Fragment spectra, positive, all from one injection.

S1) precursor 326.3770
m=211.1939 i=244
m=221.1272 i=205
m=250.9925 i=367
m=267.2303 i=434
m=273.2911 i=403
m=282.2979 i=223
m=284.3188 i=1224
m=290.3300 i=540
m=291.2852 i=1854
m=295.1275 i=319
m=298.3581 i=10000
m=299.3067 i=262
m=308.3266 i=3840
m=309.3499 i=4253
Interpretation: Mass differences fit NH3 to 309.3499. Best ion formula, uncertain: C22H48N+. RT 20.1 min.

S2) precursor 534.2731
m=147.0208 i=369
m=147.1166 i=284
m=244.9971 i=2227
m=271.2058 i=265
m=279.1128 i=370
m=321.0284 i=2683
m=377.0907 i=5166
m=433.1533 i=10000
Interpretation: No annotation. RT 20.7 min.

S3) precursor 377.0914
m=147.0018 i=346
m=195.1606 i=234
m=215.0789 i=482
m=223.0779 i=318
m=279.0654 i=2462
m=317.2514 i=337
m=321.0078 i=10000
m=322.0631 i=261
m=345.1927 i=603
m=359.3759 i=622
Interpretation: Reads as calcium adduct ion (CaC17H21O7+). This scan alone may not settle the call. Confidence 0.65. RT 20.6 min.

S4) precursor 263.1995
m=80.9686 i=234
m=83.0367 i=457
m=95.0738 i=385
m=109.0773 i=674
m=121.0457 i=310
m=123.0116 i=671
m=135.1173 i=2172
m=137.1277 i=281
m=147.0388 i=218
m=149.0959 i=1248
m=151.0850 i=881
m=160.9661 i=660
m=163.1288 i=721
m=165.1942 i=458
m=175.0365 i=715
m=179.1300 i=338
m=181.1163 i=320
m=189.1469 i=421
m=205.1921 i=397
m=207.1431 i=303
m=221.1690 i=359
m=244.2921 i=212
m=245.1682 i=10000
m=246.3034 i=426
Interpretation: Ion formula C17H27O2+; adduct and structure open. This scan alone may not settle the call. Much of the strong signal is not assigned to this ion. RT 20.3 min.

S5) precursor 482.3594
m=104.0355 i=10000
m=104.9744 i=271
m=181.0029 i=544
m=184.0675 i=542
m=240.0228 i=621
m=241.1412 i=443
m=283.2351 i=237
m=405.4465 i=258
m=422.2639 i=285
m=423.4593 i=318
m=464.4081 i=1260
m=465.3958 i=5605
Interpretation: Ion formula C24H53NO6P+; adduct and structure open. This scan alone may not settle the call. RT 20.9 min.

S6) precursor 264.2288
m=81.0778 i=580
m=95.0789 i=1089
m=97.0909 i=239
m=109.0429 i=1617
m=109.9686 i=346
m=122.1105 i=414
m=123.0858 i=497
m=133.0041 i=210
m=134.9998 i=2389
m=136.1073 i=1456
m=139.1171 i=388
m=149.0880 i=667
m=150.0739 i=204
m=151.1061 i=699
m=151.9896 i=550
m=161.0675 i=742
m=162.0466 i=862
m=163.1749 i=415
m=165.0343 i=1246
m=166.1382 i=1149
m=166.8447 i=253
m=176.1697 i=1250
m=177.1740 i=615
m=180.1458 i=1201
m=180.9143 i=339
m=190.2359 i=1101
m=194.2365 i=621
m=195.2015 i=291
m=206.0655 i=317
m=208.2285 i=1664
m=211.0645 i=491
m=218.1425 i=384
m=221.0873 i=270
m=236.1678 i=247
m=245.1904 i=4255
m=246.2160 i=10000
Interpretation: Best ion formula, uncertain: C15H31NNaO+. This ion alone may not settle the call. Much of the strong signal is not assigned to this ion. RT 20.2 min.

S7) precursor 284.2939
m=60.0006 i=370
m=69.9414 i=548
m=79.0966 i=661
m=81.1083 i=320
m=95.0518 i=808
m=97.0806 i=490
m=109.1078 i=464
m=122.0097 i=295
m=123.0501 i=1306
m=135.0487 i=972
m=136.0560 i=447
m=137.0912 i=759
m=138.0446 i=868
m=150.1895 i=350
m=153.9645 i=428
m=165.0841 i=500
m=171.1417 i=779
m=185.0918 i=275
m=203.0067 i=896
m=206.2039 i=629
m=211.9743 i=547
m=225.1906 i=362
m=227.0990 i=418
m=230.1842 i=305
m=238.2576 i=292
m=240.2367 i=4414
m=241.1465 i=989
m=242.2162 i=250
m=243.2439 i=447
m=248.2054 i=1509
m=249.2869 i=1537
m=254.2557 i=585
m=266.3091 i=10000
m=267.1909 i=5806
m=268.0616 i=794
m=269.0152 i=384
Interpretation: Best ion formula, uncertain: C18H38NO+. Much of the strong signal is not assigned to this ion. RT 20.9 min.

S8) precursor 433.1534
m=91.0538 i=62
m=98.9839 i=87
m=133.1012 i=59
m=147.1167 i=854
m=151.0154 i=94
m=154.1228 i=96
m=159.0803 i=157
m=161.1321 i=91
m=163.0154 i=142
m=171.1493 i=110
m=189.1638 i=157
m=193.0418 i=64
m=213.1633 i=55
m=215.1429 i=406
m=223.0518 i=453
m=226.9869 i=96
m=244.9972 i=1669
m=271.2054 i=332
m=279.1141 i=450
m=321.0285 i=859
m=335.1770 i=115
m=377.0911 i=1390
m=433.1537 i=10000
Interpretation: Mass differences fit C4H8 to 377.0911. By mass alone: 171.1493 C9H19N2O+, 161.1321 C12H17+, 154.1228 C9H16NO+, 147.1167 C11H15+. RT 20.5 min.

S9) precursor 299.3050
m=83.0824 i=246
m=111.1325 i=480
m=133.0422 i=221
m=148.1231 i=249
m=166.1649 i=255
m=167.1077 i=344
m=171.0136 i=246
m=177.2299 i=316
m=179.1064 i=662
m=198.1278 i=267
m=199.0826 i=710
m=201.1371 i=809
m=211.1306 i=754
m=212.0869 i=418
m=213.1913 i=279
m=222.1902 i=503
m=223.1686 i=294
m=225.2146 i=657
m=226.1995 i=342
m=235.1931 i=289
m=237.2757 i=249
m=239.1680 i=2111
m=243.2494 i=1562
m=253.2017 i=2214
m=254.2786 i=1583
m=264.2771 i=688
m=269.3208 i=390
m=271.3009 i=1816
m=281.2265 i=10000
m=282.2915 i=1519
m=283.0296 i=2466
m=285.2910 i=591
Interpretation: Best ion formula, uncertain: C18H39N2O+. This scan alone may not settle the call. Much of the strong signal is not assigned to this ion. RT 20.8 min.

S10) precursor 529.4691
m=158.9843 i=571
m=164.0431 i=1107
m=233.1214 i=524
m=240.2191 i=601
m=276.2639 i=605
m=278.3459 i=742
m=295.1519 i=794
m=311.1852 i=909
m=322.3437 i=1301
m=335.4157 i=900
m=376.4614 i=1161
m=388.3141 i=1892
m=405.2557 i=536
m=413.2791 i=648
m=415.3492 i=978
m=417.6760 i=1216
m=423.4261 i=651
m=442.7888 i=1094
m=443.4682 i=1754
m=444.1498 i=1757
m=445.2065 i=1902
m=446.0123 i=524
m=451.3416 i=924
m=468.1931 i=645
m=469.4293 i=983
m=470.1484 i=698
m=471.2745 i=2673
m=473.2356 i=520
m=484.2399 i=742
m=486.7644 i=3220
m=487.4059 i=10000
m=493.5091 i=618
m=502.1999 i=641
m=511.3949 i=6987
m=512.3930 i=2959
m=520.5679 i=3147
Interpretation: Best ion formula, uncertain: C32H62N2NaO2+. This ion alone may not settle the call. Much of the strong signal is not assigned to this ion. RT 20.8 min.

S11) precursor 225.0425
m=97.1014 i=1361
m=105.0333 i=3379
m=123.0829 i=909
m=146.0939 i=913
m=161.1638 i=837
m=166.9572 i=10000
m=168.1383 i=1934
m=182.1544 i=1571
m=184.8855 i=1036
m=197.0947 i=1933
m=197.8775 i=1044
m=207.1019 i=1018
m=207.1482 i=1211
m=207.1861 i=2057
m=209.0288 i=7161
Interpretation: No annotation. RT 20.6 min.

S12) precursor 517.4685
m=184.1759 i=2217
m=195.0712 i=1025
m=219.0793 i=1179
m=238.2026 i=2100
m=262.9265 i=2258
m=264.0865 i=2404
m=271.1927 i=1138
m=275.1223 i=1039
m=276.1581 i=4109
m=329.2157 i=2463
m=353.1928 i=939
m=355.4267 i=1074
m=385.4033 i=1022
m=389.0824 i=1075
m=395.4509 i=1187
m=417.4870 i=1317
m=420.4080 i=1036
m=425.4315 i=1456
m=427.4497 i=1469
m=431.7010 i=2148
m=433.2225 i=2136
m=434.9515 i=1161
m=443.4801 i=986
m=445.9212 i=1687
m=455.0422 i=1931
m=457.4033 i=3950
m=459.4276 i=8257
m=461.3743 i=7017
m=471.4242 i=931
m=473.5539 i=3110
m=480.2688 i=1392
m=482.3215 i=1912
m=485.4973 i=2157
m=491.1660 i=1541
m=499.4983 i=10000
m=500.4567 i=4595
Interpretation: Best ion formula, uncertain: C31H62N2NaO2+. This ion alone may not settle the call. Much of the strong signal is not assigned to this ion. RT 20.1 min.

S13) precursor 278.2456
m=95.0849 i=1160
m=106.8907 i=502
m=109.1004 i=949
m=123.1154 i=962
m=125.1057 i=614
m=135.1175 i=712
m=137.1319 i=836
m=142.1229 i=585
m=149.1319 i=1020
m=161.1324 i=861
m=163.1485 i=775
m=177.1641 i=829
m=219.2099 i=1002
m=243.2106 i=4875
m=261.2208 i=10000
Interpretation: By mass alone: 149.1319 C11H17+, 142.1229 C8H16NO+, 137.1319 C10H17+, 109.1004 C8H13+, 95.0849 C7H11+. RT 20.0 min.

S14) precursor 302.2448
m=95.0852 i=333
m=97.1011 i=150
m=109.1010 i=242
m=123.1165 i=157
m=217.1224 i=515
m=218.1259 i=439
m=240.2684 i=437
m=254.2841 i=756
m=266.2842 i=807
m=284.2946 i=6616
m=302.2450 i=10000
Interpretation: Ion formula C18H33NNaO+; adduct and structure open. This ion alone may not settle the call. RT 20.9 min.

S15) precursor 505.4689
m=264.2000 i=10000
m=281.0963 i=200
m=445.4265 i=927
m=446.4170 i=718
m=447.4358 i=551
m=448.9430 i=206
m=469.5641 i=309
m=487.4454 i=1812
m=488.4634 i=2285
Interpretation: Best ion formula, uncertain: C30H62N2NaO2+. This ion alone may not settle the call. Much of the strong signal is not assigned to this ion. RT 20.3 min.

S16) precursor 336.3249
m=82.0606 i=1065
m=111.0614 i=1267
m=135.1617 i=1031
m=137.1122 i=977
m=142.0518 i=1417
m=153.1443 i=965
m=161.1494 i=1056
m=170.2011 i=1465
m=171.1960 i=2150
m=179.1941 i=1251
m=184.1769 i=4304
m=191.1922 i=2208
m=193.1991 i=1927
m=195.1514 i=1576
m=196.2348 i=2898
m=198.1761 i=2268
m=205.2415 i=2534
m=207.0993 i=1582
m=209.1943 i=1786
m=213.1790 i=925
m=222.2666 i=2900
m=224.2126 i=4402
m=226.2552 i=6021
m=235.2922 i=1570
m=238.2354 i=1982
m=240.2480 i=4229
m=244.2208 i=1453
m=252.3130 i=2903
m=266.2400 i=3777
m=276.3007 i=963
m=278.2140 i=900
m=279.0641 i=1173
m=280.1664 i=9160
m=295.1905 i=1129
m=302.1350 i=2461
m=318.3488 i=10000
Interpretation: Ion formula C22H42NO+; adduct and structure open. This scan alone may not settle the call. Much of the strong signal is not assigned to this ion. RT 20.8 min.

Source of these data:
Organism or sample type: Homo sapiens
MS platform: LTQ Orbitrap Velos
Sample: material: Calu-3 2B4 cells; time: 7 hours; treatment: mock infection; method: lipidomics, positive mode
Project: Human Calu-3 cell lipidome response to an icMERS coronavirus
